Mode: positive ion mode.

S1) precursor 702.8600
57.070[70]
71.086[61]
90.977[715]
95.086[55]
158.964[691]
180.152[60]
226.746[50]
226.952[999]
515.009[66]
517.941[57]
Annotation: Fragments with one fitting formula: 95.086 C7H11+, 71.086 C5H11+, 57.070 C4H9+. Observed at 765 s.

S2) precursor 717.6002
57.070[963] C4H9+
69.070[131] C5H9+
71.086[718] C5H11+
81.070[478] C6H9+
83.086[285] C6H11+
85.101[417] C6H13+
95.086[809] C7H11+
97.101[96] C7H13+
109.101[405] C8H13+
341.269[81] C20H37O4+
439.378[165]
461.362[139] C27H50NaO4+
489.387[94]
717.600[999] C43H82NaO6+ (precursor)
Annotation: C43H82NaO6+; most likely C43H82O6 as [M+Na]+. No structure assigned. Likely class: Glycerolipids. Observed at 750 s.

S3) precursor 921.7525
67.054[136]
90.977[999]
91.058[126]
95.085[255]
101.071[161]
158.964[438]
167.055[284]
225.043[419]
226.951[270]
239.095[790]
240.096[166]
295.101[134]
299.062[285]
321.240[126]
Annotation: Fragments with one fitting formula: 101.071 C4H9N2O+, 95.085 C7H11+, 67.054 C5H7+. Observed at 815 s.

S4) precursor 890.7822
57.070[426] C4H9+
67.055[475] C5H7+
69.070[383] C5H9+
71.086[701] C5H11+
81.070[999] C6H9+
83.086[467] C6H11+
85.101[278] C6H13+
95.086[852] C7H11+
97.101[352] C7H13+
99.080[283] C6H11O+
109.101[502] C8H13+
121.102[377] C9H13+
279.231[292] C18H31O2+
577.520[661] C37H69O4+
Annotation: C55H104NO7+; most likely C55H100O7 as [M+NH4]+. No structure assigned. Observed at 718 s.

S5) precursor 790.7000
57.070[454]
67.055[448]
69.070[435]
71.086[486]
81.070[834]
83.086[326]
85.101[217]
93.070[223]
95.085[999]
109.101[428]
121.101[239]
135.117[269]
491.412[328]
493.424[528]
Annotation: Fragments with one fitting formula: 135.117 C10H15+, 121.101 C9H13+, 109.101 C8H13+, 95.085 C7H11+, 93.070 C7H9+, 85.101 C6H13+, 83.086 C6H11+, 81.070 C6H9+, 71.086 C5H11+, 69.070 C5H9+, 67.055 C5H7+, 57.070 C4H9+. Observed at 786 s.

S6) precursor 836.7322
57.070[240] C4H9+
67.054[209] C5H7+
69.070[304] C5H9+
71.086[260] C5H11+
81.070[367] C6H9+
83.086[353] C6H11+
89.060[305]
93.070[173] C7H9+
95.086[460] C7H11+
97.101[228] C7H13+
109.101[259] C8H13+
309.278[999] C20H37O2+
310.281[200]
521.457[280] C33H61O4+
Annotation: C51H98NO7+; most likely C51H94O7 as [M+NH4]+. No structure assigned. Likely class: Glycerolipids. Observed at 728 s.

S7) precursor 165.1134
59.061[54] C2H7N2+ (C6H6N2 lost)
83.060[257] C4H7N2+ (C4H6N2 lost)
83.930[71]
107.060[346] C6H7N2+ (C2H6N2 lost)
115.964[145]
123.092[46] C7H11N2+ (CH2N2 lost)
124.087[632] C6H10N3+ (C2H3N lost)
125.071[62]
125.082[163] C5H9N4+ (C3H4 lost)
133.974[41]
142.967[999]
148.087[493] C8H10N3+ (NH3 lost)
149.071[63]
165.113[444] C8H13N4+ (precursor)
Annotation: Tentative composition C8H13N4+. Observed at 838 s.

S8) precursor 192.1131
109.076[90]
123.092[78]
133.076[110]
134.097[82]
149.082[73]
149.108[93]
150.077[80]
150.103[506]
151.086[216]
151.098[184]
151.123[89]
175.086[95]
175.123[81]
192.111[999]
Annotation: Losses from the precursor: NH3 to 175.086, C2H2O to 150.103, HNCO to 149.108. Fragments with one fitting formula: 134.097 C9H12N+, 133.076 C8H9N2+, 123.092 C7H11N2+, 109.076 C6H9N2+. Observed at 750 s.

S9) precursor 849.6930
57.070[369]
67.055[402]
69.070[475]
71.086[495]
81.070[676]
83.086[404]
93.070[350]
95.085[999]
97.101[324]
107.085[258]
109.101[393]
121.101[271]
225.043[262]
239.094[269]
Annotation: Fragments with one fitting formula: 121.101 C9H13+, 109.101 C8H13+, 107.085 C8H11+, 97.101 C7H13+, 95.085 C7H11+, 93.070 C7H9+, 83.086 C6H11+, 81.070 C6H9+, 71.086 C5H11+, 69.070 C5H9+, 67.055 C5H7+, 57.070 C4H9+. Observed at 792 s.

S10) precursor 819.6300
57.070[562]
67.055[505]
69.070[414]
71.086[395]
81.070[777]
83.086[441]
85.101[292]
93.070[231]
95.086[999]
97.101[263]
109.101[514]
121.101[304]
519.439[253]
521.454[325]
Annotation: Fragments with one fitting formula: 121.101 C9H13+, 109.101 C8H13+, 97.101 C7H13+, 95.086 C7H11+, 93.070 C7H9+, 85.101 C6H13+, 83.086 C6H11+, 81.070 C6H9+, 71.086 C5H11+, 69.070 C5H9+, 67.055 C5H7+, 57.070 C4H9+. Observed at 753 s.

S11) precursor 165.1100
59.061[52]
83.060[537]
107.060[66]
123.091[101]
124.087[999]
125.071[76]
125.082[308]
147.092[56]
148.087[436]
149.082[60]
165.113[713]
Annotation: Possibly a dimer of the ion at 83.060. Fragments with one fitting formula: 83.060 C4H7N2+, 59.061 C2H7N2+. Observed at 746 s.

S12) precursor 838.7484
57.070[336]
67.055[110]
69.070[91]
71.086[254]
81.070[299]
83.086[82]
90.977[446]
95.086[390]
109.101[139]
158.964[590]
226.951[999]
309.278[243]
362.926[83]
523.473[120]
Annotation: Fragments with one fitting formula: 109.101 C8H13+, 95.086 C7H11+, 83.086 C6H11+, 81.070 C6H9+, 71.086 C5H11+, 69.070 C5H9+, 67.055 C5H7+, 57.070 C4H9+. Observed at 820 s.

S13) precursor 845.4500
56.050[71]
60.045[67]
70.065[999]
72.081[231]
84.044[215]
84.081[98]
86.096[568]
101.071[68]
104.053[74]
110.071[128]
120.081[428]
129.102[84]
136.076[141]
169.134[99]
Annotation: Fragments with one fitting formula: 169.134 C9H17N2O+, 120.081 C8H10N+, 101.071 C4H9N2O+, 86.096 C5H12N+, 84.081 C5H10N+, 84.044 C4H6NO+, 72.081 C4H10N+, 70.065 C4H8N+, 60.045 C2H6NO+, 56.050 C3H6N+. Commonly read as 120.081 (phenylalanine immonium), 86.096 (leucine or isoleucine immonium), 84.044 (glutamate or glutamine fragment), though other structures fit. Observed at 857 s.

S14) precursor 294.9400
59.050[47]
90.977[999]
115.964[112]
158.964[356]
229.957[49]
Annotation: Likely inorganic or metal-containing ion. Observed at 746 s.

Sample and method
MS platform: Q Exactive
Method: C18 RP-UHPLC positive, Q Exactive
Run type: blank
Project: cheese cultures - Jan 2018
Keywords: cheese, bacteria, fungi, untargeted
Accession: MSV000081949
